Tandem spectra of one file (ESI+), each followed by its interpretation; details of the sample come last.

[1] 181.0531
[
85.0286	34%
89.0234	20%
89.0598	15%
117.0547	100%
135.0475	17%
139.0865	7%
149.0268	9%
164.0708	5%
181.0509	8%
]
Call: By mass alone: 117.0547 C5H9O3+, 89.0598 C4H9O2+, 89.0234 C3H5O3+. No confident formula. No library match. RT = 0.9 min

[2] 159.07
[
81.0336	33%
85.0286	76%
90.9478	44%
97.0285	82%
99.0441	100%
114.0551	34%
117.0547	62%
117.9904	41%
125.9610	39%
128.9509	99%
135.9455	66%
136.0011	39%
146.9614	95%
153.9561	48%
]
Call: Likely inorganic or metal-containing ion. This scan alone may not settle the call. (p = 0.78). RT = 0.9 min

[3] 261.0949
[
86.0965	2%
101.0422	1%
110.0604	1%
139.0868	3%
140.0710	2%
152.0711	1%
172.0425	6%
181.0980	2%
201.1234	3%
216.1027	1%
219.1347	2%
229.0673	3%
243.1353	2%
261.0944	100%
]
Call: By mass alone: 152.0711 C8H10NO2+, 140.0710 C7H10NO2+, 139.0868 C7H11N2O+, 110.0604 C6H8NO+, 86.0965 C5H12N+. No confident formula. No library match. RT = 1.0 min

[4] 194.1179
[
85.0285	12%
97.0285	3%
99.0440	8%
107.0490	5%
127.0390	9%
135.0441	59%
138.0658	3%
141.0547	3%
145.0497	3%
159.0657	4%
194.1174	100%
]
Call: By mass alone: 107.0490 C7H7O+, 99.0440 C5H7O2+, 97.0285 C5H5O2+, 85.0285 C4H5O2+. No confident formula. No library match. RT = 1.0 min

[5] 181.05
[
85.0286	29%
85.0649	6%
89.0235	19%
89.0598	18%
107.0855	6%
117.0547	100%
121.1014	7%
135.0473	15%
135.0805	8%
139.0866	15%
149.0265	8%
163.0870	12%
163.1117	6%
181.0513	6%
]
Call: By mass alone: 117.0547 C5H9O3+, 89.0235 C3H5O3+, 85.0286 C4H5O2+. No confident formula. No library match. RT = 1.0 min

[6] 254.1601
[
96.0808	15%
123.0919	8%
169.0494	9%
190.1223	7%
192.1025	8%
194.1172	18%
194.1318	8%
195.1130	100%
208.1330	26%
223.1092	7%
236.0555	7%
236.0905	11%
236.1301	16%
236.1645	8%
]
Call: By mass alone: 123.0919 C7H11N2+. No confident formula. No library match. RT = 1.0 min

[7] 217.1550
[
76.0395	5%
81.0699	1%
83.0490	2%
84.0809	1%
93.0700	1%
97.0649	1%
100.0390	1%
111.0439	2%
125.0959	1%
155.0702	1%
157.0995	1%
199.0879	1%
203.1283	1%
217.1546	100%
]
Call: By mass alone: 125.0959 C8H13O+, 100.0390 C4H6NO2+, 97.0649 C6H9O+, 93.0700 C7H9+, 84.0809 C5H10N+, 83.0490 C5H7O+, 81.0699 C6H9+, 76.0395 C2H6NO2+. No confident formula. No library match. RT = 1.1 min

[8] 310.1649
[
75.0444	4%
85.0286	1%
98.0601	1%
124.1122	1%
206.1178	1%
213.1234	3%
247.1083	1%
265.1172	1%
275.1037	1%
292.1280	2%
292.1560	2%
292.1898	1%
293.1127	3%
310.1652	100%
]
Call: By mass alone: 124.1122 C8H14N+, 98.0601 C5H8NO+, 85.0286 C4H5O2+, 75.0444 C3H7O2+. No confident formula. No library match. RT = 1.1 min

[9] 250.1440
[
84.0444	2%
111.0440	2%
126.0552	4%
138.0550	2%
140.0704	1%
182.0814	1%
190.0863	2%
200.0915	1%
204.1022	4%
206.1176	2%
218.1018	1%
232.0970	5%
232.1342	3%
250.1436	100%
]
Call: By mass alone: 140.0704 C7H10NO2+, 138.0550 C7H8NO2+, 126.0552 C6H8NO2+, 111.0440 C6H7O2+, 84.0444 C4H6NO+. No confident formula. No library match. RT = 1.1 min

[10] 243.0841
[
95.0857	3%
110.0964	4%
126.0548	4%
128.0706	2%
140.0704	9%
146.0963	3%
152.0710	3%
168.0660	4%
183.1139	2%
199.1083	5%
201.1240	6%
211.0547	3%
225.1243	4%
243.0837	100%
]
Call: By mass alone: 168.0660 C8H10NO3+, 152.0710 C8H10NO2+, 140.0704 C7H10NO2+, 126.0548 C6H8NO2+. No confident formula. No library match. RT = 1.1 min

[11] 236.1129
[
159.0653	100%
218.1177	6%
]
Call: By mass alone: 159.0653 C7H11O4+. No confident formula. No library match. RT = 1.2 min

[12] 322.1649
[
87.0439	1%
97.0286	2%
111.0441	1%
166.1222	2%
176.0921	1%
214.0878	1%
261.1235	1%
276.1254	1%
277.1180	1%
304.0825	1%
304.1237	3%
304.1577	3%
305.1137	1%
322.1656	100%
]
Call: By mass alone: 111.0441 C6H7O2+, 97.0286 C5H5O2+, 87.0439 C4H7O2+. No confident formula. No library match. RT = 1.2 min

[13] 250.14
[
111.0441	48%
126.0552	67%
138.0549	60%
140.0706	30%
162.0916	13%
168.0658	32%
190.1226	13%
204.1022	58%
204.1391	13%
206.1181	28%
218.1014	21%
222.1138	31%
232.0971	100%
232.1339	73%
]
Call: By mass alone: 140.0706 C7H10NO2+, 126.0552 C6H8NO2+, 111.0441 C6H7O2+. No confident formula. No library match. RT = 1.2 min

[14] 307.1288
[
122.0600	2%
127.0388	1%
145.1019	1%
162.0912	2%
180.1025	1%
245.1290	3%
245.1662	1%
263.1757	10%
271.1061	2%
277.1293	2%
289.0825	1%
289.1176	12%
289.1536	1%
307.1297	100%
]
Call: By mass alone: 127.0388 C6H7O3+, 122.0600 C7H8NO+. No confident formula. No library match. RT = 1.3 min

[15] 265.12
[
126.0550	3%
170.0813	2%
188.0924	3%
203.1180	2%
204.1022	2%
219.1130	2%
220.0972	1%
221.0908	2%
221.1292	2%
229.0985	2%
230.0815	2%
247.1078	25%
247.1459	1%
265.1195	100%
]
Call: By mass alone: 170.0813 C8H12NO3+, 126.0550 C6H8NO2+. No confident formula. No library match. RT = 1.3 min

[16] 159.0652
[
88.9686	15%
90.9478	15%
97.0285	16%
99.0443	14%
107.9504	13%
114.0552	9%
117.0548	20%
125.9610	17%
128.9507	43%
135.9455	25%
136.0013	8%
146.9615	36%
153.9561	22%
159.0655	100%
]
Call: By mass alone: 117.0548 C5H9O3+, 114.0552 C5H8NO2+, 99.0443 C5H7O2+, 97.0285 C5H5O2+. No confident formula. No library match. RT = 1.3 min

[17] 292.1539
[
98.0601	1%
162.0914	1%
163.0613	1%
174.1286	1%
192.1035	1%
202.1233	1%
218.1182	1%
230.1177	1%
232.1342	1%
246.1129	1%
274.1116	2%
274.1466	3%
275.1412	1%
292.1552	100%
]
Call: By mass alone: 98.0601 C5H8NO+. No confident formula. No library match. RT = 1.4 min

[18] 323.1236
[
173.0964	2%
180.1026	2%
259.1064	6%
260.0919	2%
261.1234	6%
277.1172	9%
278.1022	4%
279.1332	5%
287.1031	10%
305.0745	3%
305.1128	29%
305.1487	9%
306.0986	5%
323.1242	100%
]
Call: No confident formula. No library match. RT = 1.4 min

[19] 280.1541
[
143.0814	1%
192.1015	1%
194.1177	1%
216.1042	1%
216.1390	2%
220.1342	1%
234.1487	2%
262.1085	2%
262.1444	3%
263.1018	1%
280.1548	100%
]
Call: By mass alone: 143.0814 C6H11N2O2+. No confident formula. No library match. RT = 1.4 min

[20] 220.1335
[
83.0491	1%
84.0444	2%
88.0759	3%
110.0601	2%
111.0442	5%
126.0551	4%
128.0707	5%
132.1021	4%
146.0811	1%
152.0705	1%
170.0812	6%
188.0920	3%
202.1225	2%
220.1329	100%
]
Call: By mass alone: 152.0705 C8H10NO2+, 128.0707 C6H10NO2+, 126.0551 C6H8NO2+, 111.0442 C6H7O2+, 110.0601 C6H8NO+, 88.0759 C4H10NO+, 84.0444 C4H6NO+, 83.0491 C5H7O+. No confident formula. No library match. RT = 1.5 min

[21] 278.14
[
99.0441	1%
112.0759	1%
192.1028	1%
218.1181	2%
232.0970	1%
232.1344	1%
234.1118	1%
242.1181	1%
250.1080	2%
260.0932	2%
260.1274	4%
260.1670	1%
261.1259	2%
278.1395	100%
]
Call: By mass alone: 112.0759 C6H10NO+, 99.0441 C5H7O2+. No confident formula. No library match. RT = 1.5 min

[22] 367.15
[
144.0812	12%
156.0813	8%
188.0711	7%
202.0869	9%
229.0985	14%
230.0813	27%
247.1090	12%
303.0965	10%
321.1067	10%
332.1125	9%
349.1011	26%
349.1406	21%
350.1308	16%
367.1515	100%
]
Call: By mass alone: 156.0813 C11H10N+, 144.0812 C10H10N+. No confident formula. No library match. RT = 1.5 min

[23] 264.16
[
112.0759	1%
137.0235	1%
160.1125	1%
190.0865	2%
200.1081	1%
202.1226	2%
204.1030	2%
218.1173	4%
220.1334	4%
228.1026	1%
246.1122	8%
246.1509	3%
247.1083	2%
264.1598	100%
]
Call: By mass alone: 160.1125 C11H14N+, 112.0759 C6H10NO+. No confident formula. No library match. RT = 1.5 min

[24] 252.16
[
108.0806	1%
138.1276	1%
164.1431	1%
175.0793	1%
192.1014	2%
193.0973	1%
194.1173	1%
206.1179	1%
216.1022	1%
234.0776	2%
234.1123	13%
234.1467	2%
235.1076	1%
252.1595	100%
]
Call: By mass alone: 164.1431 C11H18N+, 138.1276 C9H16N+, 108.0806 C7H10N+. No confident formula. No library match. RT = 1.5 min

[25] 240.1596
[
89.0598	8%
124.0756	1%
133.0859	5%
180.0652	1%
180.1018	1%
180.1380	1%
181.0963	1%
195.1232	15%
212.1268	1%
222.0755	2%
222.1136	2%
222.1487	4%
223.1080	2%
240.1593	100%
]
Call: By mass alone: 133.0859 C6H13O3+, 89.0598 C4H9O2+. No confident formula. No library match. RT = 1.5 min

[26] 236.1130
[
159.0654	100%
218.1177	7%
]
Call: By mass alone: 159.0654 C7H11O4+. No confident formula. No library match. RT = 1.6 min

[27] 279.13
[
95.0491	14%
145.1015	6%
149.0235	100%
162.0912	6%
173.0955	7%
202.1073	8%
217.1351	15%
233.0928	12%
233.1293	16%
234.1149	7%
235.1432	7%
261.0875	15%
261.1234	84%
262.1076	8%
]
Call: By mass alone: 95.0491 C6H7O+. No confident formula. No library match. RT = 1.6 min

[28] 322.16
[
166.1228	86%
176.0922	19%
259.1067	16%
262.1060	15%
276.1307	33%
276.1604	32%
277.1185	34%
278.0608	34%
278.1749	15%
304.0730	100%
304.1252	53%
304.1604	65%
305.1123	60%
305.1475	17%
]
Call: By mass alone: 166.1228 C10H16NO+. No confident formula. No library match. RT = 1.6 min

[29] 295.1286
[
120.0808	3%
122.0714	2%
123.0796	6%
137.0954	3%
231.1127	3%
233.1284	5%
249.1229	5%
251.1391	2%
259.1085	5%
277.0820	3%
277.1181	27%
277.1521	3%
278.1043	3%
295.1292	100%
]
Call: By mass alone: 122.0714 C6H8N3+, 120.0808 C8H10N+. No confident formula. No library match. RT = 1.6 min

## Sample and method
Source given for the study: environmental samples
Instrument: Q Exactive
Preparation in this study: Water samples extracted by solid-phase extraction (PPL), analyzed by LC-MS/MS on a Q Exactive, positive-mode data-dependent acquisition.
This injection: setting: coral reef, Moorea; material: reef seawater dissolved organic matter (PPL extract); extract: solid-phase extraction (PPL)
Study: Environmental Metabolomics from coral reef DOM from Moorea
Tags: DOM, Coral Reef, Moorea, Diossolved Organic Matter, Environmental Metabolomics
